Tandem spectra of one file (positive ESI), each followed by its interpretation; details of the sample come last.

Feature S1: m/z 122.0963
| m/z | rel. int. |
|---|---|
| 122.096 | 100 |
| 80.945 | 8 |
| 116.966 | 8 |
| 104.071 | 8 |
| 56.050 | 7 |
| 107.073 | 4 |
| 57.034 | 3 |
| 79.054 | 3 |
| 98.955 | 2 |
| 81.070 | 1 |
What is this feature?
C8H12N+; most likely C8H11N as [M+H]+. No structure assigned.

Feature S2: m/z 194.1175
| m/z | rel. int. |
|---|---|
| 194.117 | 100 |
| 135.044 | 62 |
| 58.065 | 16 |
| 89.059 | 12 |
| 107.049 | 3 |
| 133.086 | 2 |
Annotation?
Neutral losses: C3H9N to 135.044. [M]+ of C11H16NO2; best candidate, uncertain: (4-carboxyphenyl)methyl-trimethylazanium, C[N+](C)(C)Cc1ccc(C(=O)O)cc1.
Ranked candidates for C11H16NO2 [M]+: (4-carboxyphenyl)methyl-trimethylazanium, C[N+](C)(C)Cc1ccc(C(=O)O)cc1, p=57%; (3-carboxyphenyl)methyl-trimethylazanium, C[N+](C)(C)Cc1cccc(C(=O)O)c1, p=6%; none of these, p=37%

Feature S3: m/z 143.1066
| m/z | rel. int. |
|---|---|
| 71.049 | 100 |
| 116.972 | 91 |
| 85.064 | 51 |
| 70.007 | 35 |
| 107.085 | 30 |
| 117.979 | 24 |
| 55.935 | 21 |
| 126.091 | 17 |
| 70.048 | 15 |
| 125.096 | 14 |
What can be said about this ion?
Neutral losses: H2O to 125.096, 2 H2O to 107.085. Ion formula C8H15O2+; adduct and structure open.

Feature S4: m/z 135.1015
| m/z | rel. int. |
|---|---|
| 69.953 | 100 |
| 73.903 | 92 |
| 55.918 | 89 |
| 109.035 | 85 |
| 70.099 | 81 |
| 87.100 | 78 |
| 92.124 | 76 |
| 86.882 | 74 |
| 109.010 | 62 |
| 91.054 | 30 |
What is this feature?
No formula scored well. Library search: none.

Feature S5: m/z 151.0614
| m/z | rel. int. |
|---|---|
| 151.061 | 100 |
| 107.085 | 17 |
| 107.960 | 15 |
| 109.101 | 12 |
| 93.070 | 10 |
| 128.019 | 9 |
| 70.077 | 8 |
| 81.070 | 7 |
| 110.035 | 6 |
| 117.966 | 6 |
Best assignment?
Best ion formula, uncertain: C6H7N4O+. The call may need more than this one scan.

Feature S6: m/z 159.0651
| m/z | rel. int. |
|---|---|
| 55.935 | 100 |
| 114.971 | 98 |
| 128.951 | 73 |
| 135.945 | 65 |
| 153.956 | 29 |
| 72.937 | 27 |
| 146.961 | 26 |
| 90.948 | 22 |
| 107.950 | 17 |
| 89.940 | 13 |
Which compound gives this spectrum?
Reads as inorganic or metal-containing ion.

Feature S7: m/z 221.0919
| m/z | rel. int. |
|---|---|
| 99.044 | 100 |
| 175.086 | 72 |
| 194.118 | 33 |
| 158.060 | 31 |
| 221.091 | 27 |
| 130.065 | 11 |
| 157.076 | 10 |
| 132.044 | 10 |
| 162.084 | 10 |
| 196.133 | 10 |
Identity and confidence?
Neutral losses: CH2O2 to 175.086, CH2O2 + H2O to 157.076. C11H13N2O3+; most likely C11H12N2O3 as [M+H]+. No structure assigned.
Ranked candidates for C11H12N2O3 [M+H]+: Oxindolylalanine, NC(CC1C(=O)Nc2ccccc21)C(=O)O, p=48%; O=C(O)C1CC2c3ccccc3NOC2N1, p=4%; none of these, p=48%

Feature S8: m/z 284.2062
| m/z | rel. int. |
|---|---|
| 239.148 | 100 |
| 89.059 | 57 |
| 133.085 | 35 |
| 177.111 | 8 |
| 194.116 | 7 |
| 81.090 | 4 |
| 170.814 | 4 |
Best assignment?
Neutral losses: C2H7N to 239.148. [M+NH4]+ of C12H26O6; best candidate, uncertain: 3,6,9,12,15-Pentaoxaheptadecan-1-ol, CCOCCOCCOCCOCCOCCO. Class: Organooxygen compounds.
Ranked candidates for C12H26O6 [M+NH4]+: 3,6,9,12,15-Pentaoxaheptadecan-1-ol, CCOCCOCCOCCOCCOCCO, p=53%; none of these, p=47%

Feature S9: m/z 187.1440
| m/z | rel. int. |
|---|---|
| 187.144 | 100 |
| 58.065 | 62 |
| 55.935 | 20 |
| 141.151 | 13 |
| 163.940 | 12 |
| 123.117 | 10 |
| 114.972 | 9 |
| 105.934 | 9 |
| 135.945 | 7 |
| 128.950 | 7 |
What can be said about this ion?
Best ion formula, uncertain: C9H19N2O2+.

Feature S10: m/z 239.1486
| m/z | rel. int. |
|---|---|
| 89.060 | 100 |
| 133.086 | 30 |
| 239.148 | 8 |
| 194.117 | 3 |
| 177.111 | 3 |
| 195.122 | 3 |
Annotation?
Likely pentaethylene glycol, OCCOCCOCCOCCOCCO (C10H22O6, [M+H]+). Class: Organooxygen compounds.
Ranked candidates for C10H22O6 [M+H]+: pentaethylene glycol, OCCOCCOCCOCCOCCO, p=89%; none of these, p=11%

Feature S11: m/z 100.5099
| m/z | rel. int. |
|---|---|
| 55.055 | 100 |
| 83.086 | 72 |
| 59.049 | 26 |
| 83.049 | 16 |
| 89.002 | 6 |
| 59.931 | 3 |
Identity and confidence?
No formula scored well. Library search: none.

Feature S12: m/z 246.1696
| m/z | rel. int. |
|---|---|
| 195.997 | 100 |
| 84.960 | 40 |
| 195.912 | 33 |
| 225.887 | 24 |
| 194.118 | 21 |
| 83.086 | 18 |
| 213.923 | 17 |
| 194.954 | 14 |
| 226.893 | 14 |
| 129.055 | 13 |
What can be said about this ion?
Best ion formula, uncertain: C12H24NO4+. Much of the strong signal is not assigned to this ion.

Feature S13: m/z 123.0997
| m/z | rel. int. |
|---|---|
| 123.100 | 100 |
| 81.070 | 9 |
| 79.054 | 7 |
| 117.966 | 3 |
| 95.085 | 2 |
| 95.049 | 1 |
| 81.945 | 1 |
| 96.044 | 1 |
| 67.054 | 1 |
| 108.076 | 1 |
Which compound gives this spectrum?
No formula scored well. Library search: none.

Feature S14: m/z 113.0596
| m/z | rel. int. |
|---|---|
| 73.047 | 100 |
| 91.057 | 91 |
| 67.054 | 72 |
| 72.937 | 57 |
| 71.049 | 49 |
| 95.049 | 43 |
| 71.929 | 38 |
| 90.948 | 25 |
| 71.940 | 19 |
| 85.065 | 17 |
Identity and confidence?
Neutral losses: H2O to 95.049, CO to 85.065, C2H2O to 71.049, CH2O2 to 67.054. C6H9O2+; most likely C6H8O2 as [M+H]+. No structure assigned. Much of the strong signal is not assigned to this ion.

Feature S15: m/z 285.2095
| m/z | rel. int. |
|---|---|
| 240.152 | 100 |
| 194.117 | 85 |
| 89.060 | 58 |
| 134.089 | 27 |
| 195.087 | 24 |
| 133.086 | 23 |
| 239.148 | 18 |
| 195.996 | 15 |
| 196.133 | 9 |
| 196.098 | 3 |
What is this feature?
Neutral losses: C2H7N to 240.152. No formula scored well. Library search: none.

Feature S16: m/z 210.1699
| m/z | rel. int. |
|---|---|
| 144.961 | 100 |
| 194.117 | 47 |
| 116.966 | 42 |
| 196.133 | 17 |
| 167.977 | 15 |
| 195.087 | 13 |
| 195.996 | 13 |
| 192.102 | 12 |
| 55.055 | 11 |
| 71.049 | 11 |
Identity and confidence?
No formula scored well. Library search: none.

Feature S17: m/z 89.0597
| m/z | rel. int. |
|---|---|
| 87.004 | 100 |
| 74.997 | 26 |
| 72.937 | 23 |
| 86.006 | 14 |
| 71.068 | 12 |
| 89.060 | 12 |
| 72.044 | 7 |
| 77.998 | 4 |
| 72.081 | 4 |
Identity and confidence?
Best ion formula, uncertain: C4H9O2+. The call may need more than this one scan. Much of the strong signal is not assigned to this ion.

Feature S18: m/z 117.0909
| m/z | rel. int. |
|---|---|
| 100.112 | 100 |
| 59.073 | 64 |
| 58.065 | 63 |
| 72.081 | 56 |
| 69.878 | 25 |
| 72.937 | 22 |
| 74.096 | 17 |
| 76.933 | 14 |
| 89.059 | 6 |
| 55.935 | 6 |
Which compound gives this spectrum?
Best ion formula, uncertain: C6H13O2+. The call may need more than this one scan. Much of the strong signal is not assigned to this ion.

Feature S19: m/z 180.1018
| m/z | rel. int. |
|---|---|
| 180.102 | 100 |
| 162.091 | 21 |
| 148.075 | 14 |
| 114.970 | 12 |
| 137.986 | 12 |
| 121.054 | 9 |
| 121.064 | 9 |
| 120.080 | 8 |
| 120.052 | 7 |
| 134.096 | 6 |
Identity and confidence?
Neutral losses: H2O to 162.091, CH4O to 148.075, CH2O2 to 134.096, C2H4O2 to 120.080. C10H14NO2+; most likely C10H13NO2 as [M+H]+. No structure assigned.

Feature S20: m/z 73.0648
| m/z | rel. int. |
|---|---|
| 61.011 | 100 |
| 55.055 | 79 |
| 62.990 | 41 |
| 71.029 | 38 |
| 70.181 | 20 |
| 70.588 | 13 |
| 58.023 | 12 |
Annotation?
Neutral losses: H2O to 55.055. C4H9O+; most likely C4H8O as [M+H]+. No structure assigned.

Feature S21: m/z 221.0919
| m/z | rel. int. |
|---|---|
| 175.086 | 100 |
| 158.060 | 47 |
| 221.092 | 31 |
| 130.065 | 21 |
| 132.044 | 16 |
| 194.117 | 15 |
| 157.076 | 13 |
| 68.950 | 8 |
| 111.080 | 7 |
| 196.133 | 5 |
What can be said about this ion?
Neutral losses: CH2O2 to 175.086, CH2O2 + H2O to 157.076. [M+H]+ of C11H12N2O3; best candidate, uncertain: Oxindolylalanine, NC(CC1C(=O)Nc2ccccc21)C(=O)O.
Ranked candidates for C11H12N2O3 [M+H]+: Oxindolylalanine, NC(CC1C(=O)Nc2ccccc21)C(=O)O, p=62%; O=C(O)C1CC2c3ccccc3NOC2N1, p=4%; 2-(3-amino-2-oxo-3,4-dihydro-1H-quinolin-4-yl)acetic acid, NC1C(=O)Nc2ccccc2C1CC(=O)O, p=4%; O=C(O)C1CC2(O)c3ccccc3NC2N1, p=3%; none of these, p=27%

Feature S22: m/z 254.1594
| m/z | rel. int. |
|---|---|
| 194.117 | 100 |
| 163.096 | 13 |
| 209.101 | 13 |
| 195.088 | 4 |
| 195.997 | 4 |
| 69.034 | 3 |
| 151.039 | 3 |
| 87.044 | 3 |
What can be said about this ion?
Neutral losses: C2H7N to 209.101, C3H9NO2 to 163.096. Best ion formula, uncertain: C10H24NO6+. The call may need more than this one scan. Much of the strong signal is not assigned to this ion.

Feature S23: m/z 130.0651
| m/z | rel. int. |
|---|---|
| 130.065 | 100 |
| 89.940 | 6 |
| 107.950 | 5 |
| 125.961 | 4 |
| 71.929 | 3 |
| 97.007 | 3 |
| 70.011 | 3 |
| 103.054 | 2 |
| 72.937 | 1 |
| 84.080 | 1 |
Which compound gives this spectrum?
Neutral losses: HCN to 103.054. Best ion formula, uncertain: C9H8N+.

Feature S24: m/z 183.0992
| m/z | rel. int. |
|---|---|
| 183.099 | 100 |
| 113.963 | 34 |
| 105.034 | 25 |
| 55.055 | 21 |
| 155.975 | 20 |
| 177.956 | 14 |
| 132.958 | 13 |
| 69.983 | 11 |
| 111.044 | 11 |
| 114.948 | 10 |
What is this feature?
Low-mass fragments fit 55.055 C4H7+. No formula scored well. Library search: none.

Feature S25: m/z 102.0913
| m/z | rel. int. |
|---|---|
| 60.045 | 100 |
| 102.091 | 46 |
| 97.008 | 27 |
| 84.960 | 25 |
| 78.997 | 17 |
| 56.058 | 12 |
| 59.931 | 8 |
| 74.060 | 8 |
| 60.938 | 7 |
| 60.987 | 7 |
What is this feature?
Neutral losses: C3H6 to 60.045. Best ion formula, uncertain: C5H12NO+. The call may need more than this one scan.

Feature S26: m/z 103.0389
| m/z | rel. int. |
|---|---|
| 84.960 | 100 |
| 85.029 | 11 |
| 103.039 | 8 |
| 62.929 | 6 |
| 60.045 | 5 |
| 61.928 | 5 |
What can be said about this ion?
Neutral losses: H2O to 85.029. C4H7O3+; most likely C4H6O3 as [M+H]+. No structure assigned. Much of the strong signal is not assigned to this ion.

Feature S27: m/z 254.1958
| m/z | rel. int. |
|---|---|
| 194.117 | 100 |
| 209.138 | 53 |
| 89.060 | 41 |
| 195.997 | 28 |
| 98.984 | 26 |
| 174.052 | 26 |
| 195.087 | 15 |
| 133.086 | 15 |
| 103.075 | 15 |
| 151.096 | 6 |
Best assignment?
Neutral losses: C2H7N to 209.138. No formula scored well. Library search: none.

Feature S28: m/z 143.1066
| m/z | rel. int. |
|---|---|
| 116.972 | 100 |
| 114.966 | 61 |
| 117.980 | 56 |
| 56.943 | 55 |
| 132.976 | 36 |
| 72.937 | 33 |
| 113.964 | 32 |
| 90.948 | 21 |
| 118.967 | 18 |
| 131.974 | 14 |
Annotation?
Best ion formula, uncertain: C8H15O2+. The call may need more than this one scan. Much of the strong signal is not assigned to this ion.

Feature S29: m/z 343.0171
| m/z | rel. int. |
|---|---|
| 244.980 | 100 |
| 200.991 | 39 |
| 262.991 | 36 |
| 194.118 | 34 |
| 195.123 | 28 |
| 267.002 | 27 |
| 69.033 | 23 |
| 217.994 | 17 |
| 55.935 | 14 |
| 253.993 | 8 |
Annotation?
Probably not a sample metabolite as such: iron adduct ion, FeC12H17NO5S+.

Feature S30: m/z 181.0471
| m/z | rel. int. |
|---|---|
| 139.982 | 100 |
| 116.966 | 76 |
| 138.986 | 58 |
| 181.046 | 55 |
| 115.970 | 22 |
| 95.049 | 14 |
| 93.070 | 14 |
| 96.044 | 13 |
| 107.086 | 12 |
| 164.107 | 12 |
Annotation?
Low-mass fragments fit 95.049 C6H7O+. No formula scored well. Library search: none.

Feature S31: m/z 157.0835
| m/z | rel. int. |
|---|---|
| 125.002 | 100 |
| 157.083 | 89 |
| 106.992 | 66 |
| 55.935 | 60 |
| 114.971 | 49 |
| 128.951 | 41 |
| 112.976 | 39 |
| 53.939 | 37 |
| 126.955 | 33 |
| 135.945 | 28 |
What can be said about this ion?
Best ion formula, uncertain: C6H14NaO3+. The call may need more than this one scan. Much of the strong signal is not assigned to this ion.

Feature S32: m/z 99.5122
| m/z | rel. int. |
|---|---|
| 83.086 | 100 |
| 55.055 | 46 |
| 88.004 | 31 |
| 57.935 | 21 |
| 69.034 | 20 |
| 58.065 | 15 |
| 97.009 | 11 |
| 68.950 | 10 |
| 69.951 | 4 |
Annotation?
No formula scored well. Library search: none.

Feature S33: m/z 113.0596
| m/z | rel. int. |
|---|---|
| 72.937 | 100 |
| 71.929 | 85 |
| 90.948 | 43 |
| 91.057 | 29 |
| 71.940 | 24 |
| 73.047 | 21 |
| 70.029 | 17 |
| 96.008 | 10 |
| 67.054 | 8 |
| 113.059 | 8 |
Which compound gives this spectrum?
C6H9O2+; most likely C6H8O2 as [M+H]+. No structure assigned. Much of the strong signal is not assigned to this ion.

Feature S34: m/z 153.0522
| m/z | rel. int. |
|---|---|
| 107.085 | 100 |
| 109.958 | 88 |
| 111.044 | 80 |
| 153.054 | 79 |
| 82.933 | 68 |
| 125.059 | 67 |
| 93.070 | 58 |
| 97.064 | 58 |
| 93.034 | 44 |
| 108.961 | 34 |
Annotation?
Low-mass fragments fit 111.044 C6H7O2+, 97.064 C6H9O+. No formula scored well. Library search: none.
